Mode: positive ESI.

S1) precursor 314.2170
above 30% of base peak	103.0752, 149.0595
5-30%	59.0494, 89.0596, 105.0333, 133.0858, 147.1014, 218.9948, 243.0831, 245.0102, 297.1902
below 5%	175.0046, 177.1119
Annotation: [M+NH4]+ of C13H28O7, probably hexaethylene glycol monomethyl ether, COCCOCCOCCOCCOCCOCCO. Likely class: Organooxygen compounds. Observed at 156 s.
Peak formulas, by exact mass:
297.1902 = C13H29O7+
149.0595 = C9H9O2+
147.1014 = C7H15O3+
133.0858 = C6H13O3+
105.0333 = C7H5O+
103.0752 = C5H11O2+
89.0596 = C4H9O2+
59.0494 = C3H7O+
Candidates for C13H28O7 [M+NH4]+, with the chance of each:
hexaethylene glycol monomethyl ether, COCCOCCOCCOCCOCCOCCO 0.71
not listed 0.29

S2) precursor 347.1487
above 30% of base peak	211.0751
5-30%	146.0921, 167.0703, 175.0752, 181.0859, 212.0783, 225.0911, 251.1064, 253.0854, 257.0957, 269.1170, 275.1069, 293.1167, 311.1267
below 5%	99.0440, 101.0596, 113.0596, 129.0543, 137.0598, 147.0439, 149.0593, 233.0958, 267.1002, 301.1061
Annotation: [M+H]+ of C19H22O6; a weak lead is Oc1ccc2cc1-c1cc(ccc1O)CC(O)C(O)CC(O)C(O)C2 or something close to it. Observed at 156 s.
Peak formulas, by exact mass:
311.1267 = C19H19O4+
293.1167 = C19H17O3+
275.1069 = C19H15O2+
269.1170 = C17H17O3+
257.0957 = C19H13O+
253.0854 = C16H13O3+
251.1064 = C17H15O2+
225.0911 = C15H13O2+
211.0751 = C14H11O2+
181.0859 = C10H13O3+
175.0752 = C11H11O2+
167.0703 = C9H11O3+
147.0439 = C9H7O2+
99.0440 = C5H7O2+
Candidates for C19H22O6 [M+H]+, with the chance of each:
Oc1ccc2cc1-c1cc(ccc1O)CC(O)C(O)CC(O)C(O)C2 0.35
Oc1ccc2cc1-c1cc(ccc1O)CC(O)C(O)C(O)CC(O)C2 0.08
not listed 0.57

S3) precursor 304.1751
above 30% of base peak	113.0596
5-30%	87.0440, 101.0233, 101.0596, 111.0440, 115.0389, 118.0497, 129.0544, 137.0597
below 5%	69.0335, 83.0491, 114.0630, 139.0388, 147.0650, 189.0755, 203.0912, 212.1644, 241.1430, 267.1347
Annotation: [M+NH4]+ of C14H22O6; best candidate, uncertain: C=C(C)C(=O)OCCOCCOCCOC(=O)C(=C)C. Observed at 155 s.
Peak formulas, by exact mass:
139.0388 = C7H7O3+
137.0597 = C8H9O2+
129.0544 = C6H9O3+
115.0389 = C5H7O3+
113.0596 = C6H9O2+
111.0440 = C6H7O2+
101.0596 = C5H9O2+
101.0233 = C4H5O3+
87.0440 = C4H7O2+
Candidates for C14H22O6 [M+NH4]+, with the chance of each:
C=C(C)C(=O)OCCOCCOCCOC(=O)C(=C)C 0.60
9,10-dihydro-(6R,11R,12R,14R)-colletodiol, CC1CC(O)C(O)CCC(=O)OC(C)CC=CC(=O)O1 0.03
8-[2-(2-methylprop-2-enoyloxy)ethoxy]-8-oxooctanoic acid, C=C(C)C(=O)OCCOC(=O)CCCCCCC(=O)O 0.03
not listed 0.34

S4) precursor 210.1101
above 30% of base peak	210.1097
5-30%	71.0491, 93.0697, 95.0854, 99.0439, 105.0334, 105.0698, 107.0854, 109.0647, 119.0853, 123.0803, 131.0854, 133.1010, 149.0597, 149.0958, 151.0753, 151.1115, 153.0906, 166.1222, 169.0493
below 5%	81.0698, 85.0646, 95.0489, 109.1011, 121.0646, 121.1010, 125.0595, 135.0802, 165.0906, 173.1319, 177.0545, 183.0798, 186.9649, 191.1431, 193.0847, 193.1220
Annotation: The ion is C9H17NNaO3+. This ion alone may not settle the call. Observed at 159 s.
Peak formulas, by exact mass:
210.1097 = C9H17NNaO3+ (precursor)
153.0906 = C9H13O2+
151.0753 = C9H11O2+
135.0802 = C9H11O+
125.0595 = C7H9O2+
123.0803 = C8H11O+
121.1010 = C9H13+
121.0646 = C8H9O+
119.0853 = C9H11+
109.1011 = C8H13+
109.0647 = C7H9O+
107.0854 = C8H11+
105.0698 = C8H9+
105.0334 = C7H5O+
99.0439 = C5H7O2+
95.0854 = C7H11+
95.0489 = C6H7O+
93.0697 = C7H9+
85.0646 = C5H9O+
81.0698 = C6H9+
71.0491 = C4H7O+

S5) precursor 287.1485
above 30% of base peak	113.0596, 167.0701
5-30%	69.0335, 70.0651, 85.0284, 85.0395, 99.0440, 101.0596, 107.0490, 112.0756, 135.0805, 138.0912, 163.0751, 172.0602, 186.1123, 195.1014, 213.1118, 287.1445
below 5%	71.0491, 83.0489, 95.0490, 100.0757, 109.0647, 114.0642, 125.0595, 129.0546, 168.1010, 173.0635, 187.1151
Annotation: Ion C14H23O6+, likely [M+H]+ of C14H22O6; structure open. This scan alone may not settle the call. Observed at 157 s.
Peak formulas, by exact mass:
213.1118 = C11H17O4+
195.1014 = C11H15O3+
167.0701 = C9H11O3+
135.0805 = C9H11O+
113.0596 = C6H9O2+
107.0490 = C7H7O+
101.0596 = C5H9O2+
99.0440 = C5H7O2+
85.0284 = C4H5O2+
69.0335 = C4H5O+
Candidates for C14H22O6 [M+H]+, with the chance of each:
C=C(C)C(=O)OCCOCCOCCOC(=O)C(=C)C 0.38
not listed 0.62

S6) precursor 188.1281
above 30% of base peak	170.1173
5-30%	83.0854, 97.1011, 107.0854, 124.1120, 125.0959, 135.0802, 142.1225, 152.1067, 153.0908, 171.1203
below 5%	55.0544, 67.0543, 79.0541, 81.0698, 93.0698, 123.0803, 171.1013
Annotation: [M+H]+ of C9H17NO3; best candidate, uncertain: 9-amino-9-oxononanoic acid, NC(=O)CCCCCCCC(=O)O. Observed at 158 s.
Peak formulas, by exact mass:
170.1173 = C9H16NO2+
153.0908 = C9H13O2+
152.1067 = C9H14NO+
142.1225 = C8H16NO+
135.0802 = C9H11O+
125.0959 = C8H13O+
124.1120 = C8H14N+
107.0854 = C8H11+
97.1011 = C7H13+
83.0854 = C6H11+
67.0543 = C5H7+
Candidates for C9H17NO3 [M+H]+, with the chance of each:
9-amino-9-oxononanoic acid, NC(=O)CCCCCCCC(=O)O 0.52
8-amino-7-oxononanoic acid, CC(N)C(=O)CCCCCC(=O)O 0.07
8-amino-2-methyl-8-oxooctanoic acid, CC(CCCCCC(N)=O)C(=O)O 0.05
not listed 0.36

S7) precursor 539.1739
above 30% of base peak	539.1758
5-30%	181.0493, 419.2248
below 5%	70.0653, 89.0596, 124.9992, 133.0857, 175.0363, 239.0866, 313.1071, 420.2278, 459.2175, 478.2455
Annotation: Small ions: 133.0857 C6H13O3+, 89.0596 C4H9O2+. Observed at 160 s.

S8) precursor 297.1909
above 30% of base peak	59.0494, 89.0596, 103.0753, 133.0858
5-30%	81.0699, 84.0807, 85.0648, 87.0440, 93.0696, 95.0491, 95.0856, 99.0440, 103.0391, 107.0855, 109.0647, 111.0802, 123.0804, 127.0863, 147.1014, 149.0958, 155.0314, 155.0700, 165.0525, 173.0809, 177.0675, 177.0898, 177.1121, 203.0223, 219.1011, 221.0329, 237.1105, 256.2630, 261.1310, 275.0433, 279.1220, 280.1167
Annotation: [M+H]+ of C13H28O7; best candidate, uncertain: hexaethylene glycol monomethyl ether, COCCOCCOCCOCCOCCOCCO. Likely class: Organooxygen compounds. Observed at 161 s.
Peak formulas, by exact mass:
177.1121 = C8H17O4+
155.0700 = C8H11O3+
149.0958 = C10H13O+
147.1014 = C7H15O3+
133.0858 = C6H13O3+
123.0804 = C8H11O+
111.0802 = C7H11O+
109.0647 = C7H9O+
107.0855 = C8H11+
103.0753 = C5H11O2+
103.0391 = C4H7O3+
99.0440 = C5H7O2+
95.0856 = C7H11+
95.0491 = C6H7O+
93.0696 = C7H9+
89.0596 = C4H9O2+
87.0440 = C4H7O2+
85.0648 = C5H9O+
81.0699 = C6H9+
59.0494 = C3H7O+
Candidates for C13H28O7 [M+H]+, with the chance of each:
hexaethylene glycol monomethyl ether, COCCOCCOCCOCCOCCOCCO 0.66
not listed 0.34

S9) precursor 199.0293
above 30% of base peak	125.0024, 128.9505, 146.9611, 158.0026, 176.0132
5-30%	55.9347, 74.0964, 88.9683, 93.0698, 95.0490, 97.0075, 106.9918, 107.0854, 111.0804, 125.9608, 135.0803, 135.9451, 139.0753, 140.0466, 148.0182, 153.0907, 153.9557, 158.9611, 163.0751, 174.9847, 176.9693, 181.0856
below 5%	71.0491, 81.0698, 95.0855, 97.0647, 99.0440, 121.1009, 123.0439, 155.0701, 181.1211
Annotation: Not annotated. Observed at 154 s.

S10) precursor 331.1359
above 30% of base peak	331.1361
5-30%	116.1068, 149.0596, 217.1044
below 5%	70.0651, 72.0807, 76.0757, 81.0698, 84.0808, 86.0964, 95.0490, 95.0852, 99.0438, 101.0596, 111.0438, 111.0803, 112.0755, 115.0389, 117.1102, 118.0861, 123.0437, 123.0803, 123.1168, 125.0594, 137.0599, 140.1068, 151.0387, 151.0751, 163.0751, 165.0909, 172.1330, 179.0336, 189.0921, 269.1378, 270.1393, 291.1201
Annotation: Small ions: 172.1330 C9H18NO2+, 165.0909 C10H13O2+, 140.1068 C8H14NO+, 137.0599 C8H9O2+, 125.0594 C7H9O2+, 123.1168 C9H15+, 123.0803 C8H11O+, 123.0437 C7H7O2+, 118.0861 C5H12NO2+, 116.1068 C6H14NO+, 115.0389 C5H7O3+, 112.0755 C6H10NO+, 111.0803 C7H11O+, 111.0438 C6H7O2+, 101.0596 C5H9O2+, 99.0438 C5H7O2+, 95.0852 C7H11+, 95.0490 C6H7O+, 86.0964 C5H12N+, 84.0808 C5H10N+, 81.0698 C6H9+, 76.0757 C3H10NO+, 72.0807 C4H10N+, 70.0651 C4H8N+. Commonly read as 70.0651 (proline immonium), though other structures fit. Observed at 161 s.

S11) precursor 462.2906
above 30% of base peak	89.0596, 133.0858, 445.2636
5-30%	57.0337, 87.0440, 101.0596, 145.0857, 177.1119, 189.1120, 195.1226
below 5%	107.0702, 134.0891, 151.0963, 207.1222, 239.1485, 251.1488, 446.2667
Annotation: [M+NH4]+ of C19H40O11; a weak lead is OCCOCCOCCOCCOCCOCCOCCOCCOCCOCO or something close to it. Observed at 159 s.
Peak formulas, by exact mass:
445.2636 = C19H41O11+
195.1226 = C8H19O5+
189.1120 = C9H17O4+
177.1119 = C8H17O4+
145.0857 = C7H13O3+
133.0858 = C6H13O3+
101.0596 = C5H9O2+
89.0596 = C4H9O2+
87.0440 = C4H7O2+
57.0337 = C3H5O+
Candidates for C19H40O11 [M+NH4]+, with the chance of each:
OCCOCCOCCOCCOCCOCCOCCOCCOCC(O)CO (in silico) 0.08
OCCOCCOCCOCCOCCOCCOCCOCCOCCOCO 0.03
not listed 0.89

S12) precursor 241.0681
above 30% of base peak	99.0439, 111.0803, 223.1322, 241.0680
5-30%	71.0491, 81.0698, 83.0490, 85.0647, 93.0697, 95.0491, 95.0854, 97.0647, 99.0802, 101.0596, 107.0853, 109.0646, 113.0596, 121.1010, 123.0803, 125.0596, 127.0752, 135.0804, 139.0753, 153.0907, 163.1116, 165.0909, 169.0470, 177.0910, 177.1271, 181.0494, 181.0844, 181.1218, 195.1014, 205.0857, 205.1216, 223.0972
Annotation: Tentative composition C9H14NaO6+. This spectrum alone may not be enough to confirm it. Observed at 154 s.
Peak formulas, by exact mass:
241.0680 = C9H14NaO6+ (precursor)
181.0494 = C9H9O4+
169.0470 = C6H10NaO4+
139.0753 = C8H11O2+
127.0752 = C7H11O2+
125.0596 = C7H9O2+
123.0803 = C8H11O+
113.0596 = C6H9O2+
111.0803 = C7H11O+
109.0646 = C7H9O+
101.0596 = C5H9O2+
99.0802 = C6H11O+
99.0439 = C5H7O2+
97.0647 = C6H9O+
95.0854 = C7H11+
95.0491 = C6H7O+
93.0697 = C7H9+
85.0647 = C5H9O+
83.0490 = C5H7O+
81.0698 = C6H9+
71.0491 = C4H7O+

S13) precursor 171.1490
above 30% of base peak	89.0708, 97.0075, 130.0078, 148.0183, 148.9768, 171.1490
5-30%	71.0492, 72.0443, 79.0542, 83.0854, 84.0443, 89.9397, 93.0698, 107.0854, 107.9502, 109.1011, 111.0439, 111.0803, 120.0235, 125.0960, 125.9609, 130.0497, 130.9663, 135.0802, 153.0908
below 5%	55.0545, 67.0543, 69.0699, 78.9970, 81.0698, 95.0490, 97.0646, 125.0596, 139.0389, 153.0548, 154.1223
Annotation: Tentative composition C9H19N2O+. This scan alone may not settle the call. Much of the strong signal is not assigned to this ion. Observed at 154 s.

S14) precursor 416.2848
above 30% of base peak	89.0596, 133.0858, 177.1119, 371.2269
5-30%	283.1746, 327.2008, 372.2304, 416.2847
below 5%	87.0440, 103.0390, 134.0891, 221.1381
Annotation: Ion C18H42NO9+, likely [M+NH4]+ of C18H38O9; structure open. Likely class: Organooxygen compounds. Observed at 155 s.
Peak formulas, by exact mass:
416.2847 = C18H42NO9+ (precursor)
371.2269 = C16H35O9+
327.2008 = C14H31O8+
283.1746 = C12H27O7+
221.1381 = C10H21O5+
177.1119 = C8H17O4+
133.0858 = C6H13O3+
89.0596 = C4H9O2+
87.0440 = C4H7O2+
Candidates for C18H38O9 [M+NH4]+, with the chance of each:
3,6,9,12,15,18,21,24-octaoxahexacosan-1-ol, CCOCCOCCOCCOCCOCCOCCOCCOCCO 0.41
not listed 0.59

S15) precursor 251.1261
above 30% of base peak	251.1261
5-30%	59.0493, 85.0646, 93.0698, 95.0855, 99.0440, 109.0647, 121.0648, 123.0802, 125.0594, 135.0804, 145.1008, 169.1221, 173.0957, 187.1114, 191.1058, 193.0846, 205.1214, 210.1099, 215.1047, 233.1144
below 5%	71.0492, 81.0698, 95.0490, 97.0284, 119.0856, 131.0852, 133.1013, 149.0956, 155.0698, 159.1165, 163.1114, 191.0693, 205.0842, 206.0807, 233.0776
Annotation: Ion C12H20NaO4+, likely [M+Na]+ of C12H20O4; structure open. Observed at 161 s.
Peak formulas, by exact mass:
251.1261 = C12H20NaO4+ (precursor)
233.1144 = C12H18NaO3+
205.0842 = C10H14NaO3+
191.1058 = C12H15O2+
173.0957 = C12H13O+
169.1221 = C10H17O2+
163.1114 = C11H15O+
159.1165 = C12H15+
155.0698 = C8H11O3+
149.0956 = C10H13O+
145.1008 = C11H13+
135.0804 = C9H11O+
133.1013 = C10H13+
131.0852 = C10H11+
125.0594 = C7H9O2+
123.0802 = C8H11O+
121.0648 = C8H9O+
119.0856 = C9H11+
109.0647 = C7H9O+
99.0440 = C5H7O2+
97.0284 = C5H5O2+
95.0855 = C7H11+
95.0490 = C6H7O+
93.0698 = C7H9+
85.0646 = C5H9O+
81.0698 = C6H9+
71.0492 = C4H7O+
59.0493 = C3H7O+

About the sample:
Source given for the study: built environment
Mass spectrometer: Q Exactive
Study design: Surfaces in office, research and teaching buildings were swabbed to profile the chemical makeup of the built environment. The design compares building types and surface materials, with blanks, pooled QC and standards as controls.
Sample: setting: research building; surface location: door_handle_lab; material: metal surface swab; method: C18 positive ESI Q Exactive Plus; extract: 50% ethanol
Dataset: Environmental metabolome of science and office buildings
Keywords: built environment
